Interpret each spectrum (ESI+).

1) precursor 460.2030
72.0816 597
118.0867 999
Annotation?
Low-mass fragments fit 118.0867 C5H12NO2+, 72.0816 C4H10N+. Ranked ion formulas (unconfirmed): C17H34NO13+ (score 0.81, explains 89%). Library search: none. CE 30.

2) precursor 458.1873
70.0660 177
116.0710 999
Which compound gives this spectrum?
The ion is C17H32NO13+. CE 30.
Peaks: 116.0710: C5H10NO2+ | 70.0660: C4H8N+

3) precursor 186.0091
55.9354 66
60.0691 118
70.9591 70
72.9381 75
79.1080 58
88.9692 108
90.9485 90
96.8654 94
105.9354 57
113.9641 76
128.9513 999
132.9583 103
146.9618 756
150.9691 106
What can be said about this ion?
Likely inorganic or metal-containing ion. CE 30.

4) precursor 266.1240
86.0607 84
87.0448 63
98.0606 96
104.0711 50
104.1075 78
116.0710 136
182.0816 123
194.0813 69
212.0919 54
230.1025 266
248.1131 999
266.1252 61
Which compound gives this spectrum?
Ion C10H20NO7+, likely [M+H]+ of C10H19NO7; structure open. CE 30.

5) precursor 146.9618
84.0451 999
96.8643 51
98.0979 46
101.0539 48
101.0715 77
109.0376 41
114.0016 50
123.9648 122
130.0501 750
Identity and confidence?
Formula: undetermined. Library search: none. CE 30.

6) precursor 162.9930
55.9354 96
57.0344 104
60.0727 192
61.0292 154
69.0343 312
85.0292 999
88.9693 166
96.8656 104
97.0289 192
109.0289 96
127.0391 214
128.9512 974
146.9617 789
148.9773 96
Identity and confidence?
Likely inorganic or metal-containing ion. A better scan would help confirm this. CE 30.

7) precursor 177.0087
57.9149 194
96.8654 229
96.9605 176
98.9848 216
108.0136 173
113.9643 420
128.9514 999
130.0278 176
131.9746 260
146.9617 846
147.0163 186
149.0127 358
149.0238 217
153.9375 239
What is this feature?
Likely inorganic or metal-containing ion. CE 30.

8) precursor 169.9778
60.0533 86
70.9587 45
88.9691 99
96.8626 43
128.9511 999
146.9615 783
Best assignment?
Likely inorganic or metal-containing ion. CE 30.

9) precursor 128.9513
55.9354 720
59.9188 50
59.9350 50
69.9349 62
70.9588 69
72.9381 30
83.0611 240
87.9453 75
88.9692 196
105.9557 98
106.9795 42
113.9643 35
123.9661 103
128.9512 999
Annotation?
Likely inorganic or metal-containing ion. CE 30.

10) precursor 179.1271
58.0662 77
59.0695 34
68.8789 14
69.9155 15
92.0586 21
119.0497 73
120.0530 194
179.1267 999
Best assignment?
The ion is C11H16NO+. What was isolated is the M+1 isotope of that ion. CE 30.

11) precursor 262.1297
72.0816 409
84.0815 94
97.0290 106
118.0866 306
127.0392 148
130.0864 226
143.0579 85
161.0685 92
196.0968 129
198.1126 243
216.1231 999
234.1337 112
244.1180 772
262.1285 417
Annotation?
The ion is C11H20NO6+. CE 30.

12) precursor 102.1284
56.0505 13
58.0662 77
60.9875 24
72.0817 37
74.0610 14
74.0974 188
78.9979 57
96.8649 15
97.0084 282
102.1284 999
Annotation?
Best ion formula, uncertain: C6H16N+. This spectrum alone may not be enough to confirm it. CE 30.

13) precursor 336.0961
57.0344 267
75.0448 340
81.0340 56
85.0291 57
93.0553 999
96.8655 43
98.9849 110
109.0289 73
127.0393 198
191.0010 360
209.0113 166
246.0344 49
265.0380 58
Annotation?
Tentatively O=S(=O)(O)CC1OC(OCC(O)CO)C(O)C(O)C1O or a related isomer (C9H18O10S, [M+NH4]+). Likely class: Glycerolipids. CE 30.
Peaks: 265.0380: C9H13O7S+ | 191.0010: C6H7O5S+ | 127.0393: C6H7O3+ | 109.0289: C6H5O2+ | 93.0553: C3H9O3+ | 85.0291: C4H5O2+ | 81.0340: C5H5O+ | 75.0448: C3H7O2+ | 57.0344: C3H5O+
Structure candidates for C9H18O10S [M+NH4]+, most likely first: O=S(=O)(O)CC1OC(OCC(O)CO)C(O)C(O)C1O: 0.66 | O=S(=O)(O)CC1OC(OC(CO)CO)C(O)C(O)C1O: 0.09 | not listed: 0.25

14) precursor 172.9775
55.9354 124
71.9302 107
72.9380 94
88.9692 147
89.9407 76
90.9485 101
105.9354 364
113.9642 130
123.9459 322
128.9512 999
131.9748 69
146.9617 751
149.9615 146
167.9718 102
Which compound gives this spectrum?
Likely inorganic or metal-containing ion. CE 30.

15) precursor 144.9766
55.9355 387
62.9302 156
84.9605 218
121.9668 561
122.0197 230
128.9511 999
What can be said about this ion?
Likely inorganic or metal-containing ion. CE 30.

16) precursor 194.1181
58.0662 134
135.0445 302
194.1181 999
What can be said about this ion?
[M]+ of C11H16NO2; best candidate, uncertain: (4-carboxyphenyl)methyl-trimethylazanium, C[N+](C)(C)Cc1ccc(C(=O)O)cc1. CE 30.
Peaks: 194.1181: precursor | 135.0445: C8H7O2+ | 58.0662: C3H8N+
Structure candidates for C11H16NO2 [M]+, most likely first: (4-carboxyphenyl)methyl-trimethylazanium, C[N+](C)(C)Cc1ccc(C(=O)O)cc1: 0.58 | (3-carboxyphenyl)methyl-trimethylazanium, C[N+](C)(C)Cc1cccc(C(=O)O)c1: 0.06 | not listed: 0.36

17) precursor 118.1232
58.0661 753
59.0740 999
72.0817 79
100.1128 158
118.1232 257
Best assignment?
[M+H]+ of C6H15NO, probably N,N-Diethylethanolamine, CCN(CC)CCO. Likely class: Organonitrogen compounds. CE 30.
Peaks: 118.1232: precursor | 100.1128: C6H14N+ | 72.0817: C4H10N+ | 58.0661: C3H8N+
Structure candidates for C6H15NO [M+H]+, most likely first: N,N-Diethylethanolamine, CCN(CC)CCO: 0.85 | not listed: 0.15

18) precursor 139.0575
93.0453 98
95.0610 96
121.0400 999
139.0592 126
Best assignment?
Formula: undetermined. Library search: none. CE 30.

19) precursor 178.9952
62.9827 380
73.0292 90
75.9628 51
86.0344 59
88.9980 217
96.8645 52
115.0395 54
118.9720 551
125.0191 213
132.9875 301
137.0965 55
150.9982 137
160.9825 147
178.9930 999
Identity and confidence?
Formula: undetermined. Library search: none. CE 30.

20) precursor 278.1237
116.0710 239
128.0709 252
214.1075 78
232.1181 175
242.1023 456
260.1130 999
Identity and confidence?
Ion C11H20NO7+, likely [M+H]+ of C11H19NO7; structure open. CE 30.

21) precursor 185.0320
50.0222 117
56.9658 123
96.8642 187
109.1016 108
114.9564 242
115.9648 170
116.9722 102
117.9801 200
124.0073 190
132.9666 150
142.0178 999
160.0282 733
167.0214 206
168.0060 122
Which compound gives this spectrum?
Mass differences fit NH3 to 168.0060, H2O to 167.0214. Formula: undetermined. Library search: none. CE 30.

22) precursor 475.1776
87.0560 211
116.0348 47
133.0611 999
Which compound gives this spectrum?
Low-mass fragments fit 87.0560 C3H7N2O+. Ranked ion formulas (unconfirmed): C29H23N4O3+ (score 0.17, explains 100%). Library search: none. CE 30.

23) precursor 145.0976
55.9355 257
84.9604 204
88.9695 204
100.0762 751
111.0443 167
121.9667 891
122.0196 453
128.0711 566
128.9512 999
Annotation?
Ion C6H13N2O2+, likely [M+H]+ of C6H12N2O2; structure open. Some main peaks are unassigned, so the spectrum may be mixed. CE 30.

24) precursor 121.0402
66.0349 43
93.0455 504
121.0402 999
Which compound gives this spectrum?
Ion C6H5N2O+, likely [M+H]+ of C6H4N2O; structure open. CE 30.
Peaks: 121.0402: precursor | 93.0455: C5H5N2+ | 66.0349: C4H4N+

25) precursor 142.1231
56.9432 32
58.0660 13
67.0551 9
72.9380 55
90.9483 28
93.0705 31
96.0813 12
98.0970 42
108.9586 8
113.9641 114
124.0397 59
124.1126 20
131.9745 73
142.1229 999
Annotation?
Likely inorganic or metal-containing ion. CE 30.

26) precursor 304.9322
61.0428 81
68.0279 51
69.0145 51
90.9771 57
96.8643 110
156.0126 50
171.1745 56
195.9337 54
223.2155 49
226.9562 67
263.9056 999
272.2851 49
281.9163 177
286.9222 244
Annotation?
Likely inorganic or metal-containing ion. CE 30.

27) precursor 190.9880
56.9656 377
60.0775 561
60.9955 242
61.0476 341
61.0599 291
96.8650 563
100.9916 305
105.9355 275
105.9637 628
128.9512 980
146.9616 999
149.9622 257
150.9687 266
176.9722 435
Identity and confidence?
Likely inorganic or metal-containing ion. CE 30.

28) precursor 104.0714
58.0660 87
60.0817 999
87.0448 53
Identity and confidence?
Ion C4H10NO2+, likely [M+H]+ of C4H9NO2; structure open. CE 30.
Peaks: 87.0448: C4H7O2+ | 60.0817: C3H10N+ | 58.0660: C3H8N+

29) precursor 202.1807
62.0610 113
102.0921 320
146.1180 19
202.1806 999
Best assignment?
[M+H]+ of C11H23NO2, probably 4-Hydroxy-1-(2-hydroxyethyl)-2,2,6,6-tetramethylpiperidine, CC1(C)CC(O)CC(C)(C)N1CCO. Likely class: Piperidines. CE 30.
Peaks: 202.1806: precursor | 146.1180: C7H16NO2+ | 102.0921: C5H12NO+ | 62.0610: C2H8NO+
Structure candidates for C11H23NO2 [M+H]+, most likely first: 4-Hydroxy-1-(2-hydroxyethyl)-2,2,6,6-tetramethylpiperidine, CC1(C)CC(O)CC(C)(C)N1CCO: 0.78 | 1-(2-hydroxyethyl)-2,2,5,6-tetramethylpiperidin-4-ol, CC1C(O)CC(C)(C)N(CCO)C1C: 0.04 | 1-(2-hydroxyethyl)-2,2,5,5-tetramethylpiperidin-4-ol, CC1(C)CN(CCO)C(C)(C)CC1O: 0.04 | not listed: 0.14
